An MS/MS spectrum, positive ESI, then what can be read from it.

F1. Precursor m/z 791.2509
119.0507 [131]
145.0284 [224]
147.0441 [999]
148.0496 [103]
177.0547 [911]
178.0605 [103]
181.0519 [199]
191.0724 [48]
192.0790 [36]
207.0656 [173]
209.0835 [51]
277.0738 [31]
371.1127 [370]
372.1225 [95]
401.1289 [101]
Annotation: Ion formula probably C41H43O16+. Confidence 0.51. Observed at 4.1 min.
Peak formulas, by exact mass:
m/z 401.1289 C14H25O13+
m/z 371.1127 C20H19O7+
m/z 207.0656 C11H11O4+
m/z 177.0547 C10H9O3+
m/z 147.0441 C9H7O2+
m/z 145.0284 C9H5O2+

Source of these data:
Organism: Zea mays
Acquired on: Q-Exactive
Sample metadata: health: healthy; method: Q-Exactive LC-MS/MS
Project: 3D-Maize I
Repository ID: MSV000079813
